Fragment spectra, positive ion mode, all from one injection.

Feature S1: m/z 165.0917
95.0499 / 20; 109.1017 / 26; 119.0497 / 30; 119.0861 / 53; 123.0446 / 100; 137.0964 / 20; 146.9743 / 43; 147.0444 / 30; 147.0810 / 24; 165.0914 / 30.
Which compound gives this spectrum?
Precursor loses H2O to 147.0810, C3H6 to 123.0446, CH2O2 to 119.0861, C2H6O to 119.0497. Low-mass fragments fit 123.0446 C7H7O2+, 119.0861 C9H11+, 109.1017 C8H13+, 95.0499 C6H7O+. Elutes at 7.0 min.

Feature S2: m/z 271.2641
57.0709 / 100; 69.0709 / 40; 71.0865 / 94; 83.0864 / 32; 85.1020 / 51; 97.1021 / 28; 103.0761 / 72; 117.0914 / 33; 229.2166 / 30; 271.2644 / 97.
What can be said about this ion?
Precursor loses C3H6 to 229.2166. Low-mass fragments fit 103.0761 C5H11O2+, 97.1021 C7H13+, 85.1020 C6H13+, 83.0864 C6H11+, 71.0865 C5H11+, 69.0709 C5H9+, 57.0709 C4H9+. Elutes at 7.0 min.

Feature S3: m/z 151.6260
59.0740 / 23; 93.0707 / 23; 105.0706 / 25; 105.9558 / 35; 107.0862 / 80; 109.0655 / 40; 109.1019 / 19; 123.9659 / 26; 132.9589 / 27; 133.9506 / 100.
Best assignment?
Not annotated. Elutes at 7.0 min.

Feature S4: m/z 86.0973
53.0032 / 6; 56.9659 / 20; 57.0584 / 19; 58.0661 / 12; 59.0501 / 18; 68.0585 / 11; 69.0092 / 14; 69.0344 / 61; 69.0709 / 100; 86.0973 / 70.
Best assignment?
Likely formula C5H11N ([M+H]+, ion C5H12N+). Estimated probability 0.80. Elutes at 7.1 min.
Fragment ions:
- m/z 58.0661 C3H8N+
- m/z 69.0709 C5H9+
- m/z 86.0973 C5H12N+ precursor
Ranked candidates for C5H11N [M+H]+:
- Piperidine, C1CCNCC1, p=0.16
- pentan-2-imine, CCCC(C)=N, p=0.04
- 2-Methylpyrrolidine, CC1CCCN1, p=0.03
- something else, p=0.77

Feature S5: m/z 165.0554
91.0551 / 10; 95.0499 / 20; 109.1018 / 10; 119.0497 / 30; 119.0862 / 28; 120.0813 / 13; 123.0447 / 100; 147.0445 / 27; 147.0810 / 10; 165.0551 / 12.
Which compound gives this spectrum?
Precursor loses H2O to 147.0445, C2H2O to 123.0447, CH2O2 to 119.0497. Candidate ion formulas, none certain: C9H9O3+ (55% of fragment height). If C9H9O3+: fragment formulas: 147.0445 C9H7O2+, 123.0447 C7H7O2+, 119.0497 C8H7O+, 95.0499 C6H7O+, 91.0551 C7H7+. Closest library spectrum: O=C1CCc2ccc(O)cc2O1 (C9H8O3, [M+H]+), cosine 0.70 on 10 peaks; too weak to name it. Elutes at 7.2 min.

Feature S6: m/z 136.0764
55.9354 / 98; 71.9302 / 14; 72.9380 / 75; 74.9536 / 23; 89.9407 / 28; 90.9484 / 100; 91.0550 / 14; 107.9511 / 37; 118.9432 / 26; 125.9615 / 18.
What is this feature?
Reads as inorganic or metal-containing ion. Estimated probability 0.80. Elutes at 7.2 min.

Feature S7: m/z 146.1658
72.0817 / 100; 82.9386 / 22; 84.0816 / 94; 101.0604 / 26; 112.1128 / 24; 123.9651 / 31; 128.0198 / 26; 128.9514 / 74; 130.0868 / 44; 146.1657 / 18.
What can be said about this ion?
[M+H]+ of C7H19N3; best candidate, uncertain: spermidine, NCCCCNCCCN. Some main peaks are unassigned, so the spectrum may be mixed. Elutes at 7.2 min.

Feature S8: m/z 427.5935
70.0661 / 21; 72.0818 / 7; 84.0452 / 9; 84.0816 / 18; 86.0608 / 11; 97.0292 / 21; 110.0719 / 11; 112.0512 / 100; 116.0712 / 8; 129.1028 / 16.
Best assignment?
Low-mass fragments fit 129.1028 C6H13N2O+, 116.0712 C5H10NO2+, 112.0512 C4H6N3O+, 110.0719 C5H8N3+, 97.0292 C5H5O2+, 86.0608 C4H8NO+, 84.0816 C5H10N+, 84.0452 C4H6NO+, 72.0818 C4H10N+, 70.0661 C4H8N+. Possible markers: 84.0816 (lysine or pipecolate immonium), 70.0661 (proline immonium). Elutes at 7.2 min.

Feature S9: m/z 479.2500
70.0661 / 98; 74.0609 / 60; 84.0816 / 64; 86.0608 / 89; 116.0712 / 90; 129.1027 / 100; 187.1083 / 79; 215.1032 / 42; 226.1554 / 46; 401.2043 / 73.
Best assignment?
Precursor loses C6H6 to 401.2043. Low-mass fragments fit 116.0712 C5H10NO2+, 86.0608 C4H8NO+, 84.0816 C5H10N+, 74.0609 C3H8NO+, 70.0661 C4H8N+. Possible markers: 84.0816 (lysine or pipecolate immonium), 70.0661 (proline immonium). Elutes at 7.3 min.

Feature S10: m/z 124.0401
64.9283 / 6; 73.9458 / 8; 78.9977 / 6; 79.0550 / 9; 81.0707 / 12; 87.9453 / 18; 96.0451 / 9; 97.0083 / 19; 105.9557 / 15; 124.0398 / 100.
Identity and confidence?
Tentative composition C6H6NO2+. This spectrum alone may not be enough to confirm it. Elutes at 7.3 min.

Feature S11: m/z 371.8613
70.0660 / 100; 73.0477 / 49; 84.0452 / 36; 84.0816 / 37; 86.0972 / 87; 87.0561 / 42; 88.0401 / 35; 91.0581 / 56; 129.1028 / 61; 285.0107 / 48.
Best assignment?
Low-mass fragments fit 129.1028 C6H13N2O+, 88.0401 C3H6NO2+, 87.0561 C3H7N2O+, 86.0972 C5H12N+, 84.0816 C5H10N+, 84.0452 C4H6NO+, 70.0660 C4H8N+. Possible markers: 86.0972 (leucine or isoleucine immonium), 84.0816 (lysine or pipecolate immonium), 84.0452 (glutamate or glutamine fragment). Elutes at 7.4 min.

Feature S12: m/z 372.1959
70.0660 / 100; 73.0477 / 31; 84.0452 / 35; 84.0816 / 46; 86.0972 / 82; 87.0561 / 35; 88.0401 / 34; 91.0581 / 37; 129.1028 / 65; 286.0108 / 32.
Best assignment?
Low-mass fragments fit 129.1028 C6H13N2O+, 88.0401 C3H6NO2+, 87.0561 C3H7N2O+, 86.0972 C5H12N+, 84.0816 C5H10N+, 84.0452 C4H6NO+, 70.0660 C4H8N+. Possible markers: 86.0972 (leucine or isoleucine immonium), 84.0816 (lysine or pipecolate immonium), 84.0452 (glutamate or glutamine fragment). Candidate ion formulas, none certain: C17H30N3O4S+ (82% of fragment height). Elutes at 7.4 min.

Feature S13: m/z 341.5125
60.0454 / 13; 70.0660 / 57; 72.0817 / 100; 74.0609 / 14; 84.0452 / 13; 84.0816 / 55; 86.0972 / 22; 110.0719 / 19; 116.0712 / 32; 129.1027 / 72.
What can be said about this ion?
Low-mass fragments fit 116.0712 C5H10NO2+, 110.0719 C5H8N3+, 86.0972 C5H12N+, 84.0816 C5H10N+, 84.0452 C4H6NO+, 74.0609 C3H8NO+, 72.0817 C4H10N+, 70.0660 C4H8N+, 60.0454 C2H6NO+. Possible markers: 110.0719 (histidine immonium), 86.0972 (leucine or isoleucine immonium), 84.0816 (lysine or pipecolate immonium). Elutes at 7.5 min.

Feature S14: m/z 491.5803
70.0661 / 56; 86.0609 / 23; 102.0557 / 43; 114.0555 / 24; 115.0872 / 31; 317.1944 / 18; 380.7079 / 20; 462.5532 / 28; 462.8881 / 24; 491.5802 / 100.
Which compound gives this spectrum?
Low-mass fragments fit 115.0872 C5H11N2O+, 114.0555 C5H8NO2+, 102.0557 C4H8NO2+, 86.0609 C4H8NO+, 70.0661 C4H8N+. Possible markers: 70.0661 (proline immonium). Elutes at 7.5 min.

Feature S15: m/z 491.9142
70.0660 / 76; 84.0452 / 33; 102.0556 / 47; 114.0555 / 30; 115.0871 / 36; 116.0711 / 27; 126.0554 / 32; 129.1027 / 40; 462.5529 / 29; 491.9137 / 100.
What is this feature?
Low-mass fragments fit 116.0711 C5H10NO2+, 115.0871 C5H11N2O+, 114.0555 C5H8NO2+, 102.0556 C4H8NO2+, 84.0452 C4H6NO+, 70.0660 C4H8N+. Possible markers: 84.0452 (glutamate or glutamine fragment), 70.0660 (proline immonium). Elutes at 7.5 min.

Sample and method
Species: Mus musculus
MS platform: Q-Exactive
Study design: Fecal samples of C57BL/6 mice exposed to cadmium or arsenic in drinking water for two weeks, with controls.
Medium: drinking water
Method: nanoLC Q-Exactive positive DDA
Strain: C57BL/6
Time: 2 weeks exposure
Material: feces
Project: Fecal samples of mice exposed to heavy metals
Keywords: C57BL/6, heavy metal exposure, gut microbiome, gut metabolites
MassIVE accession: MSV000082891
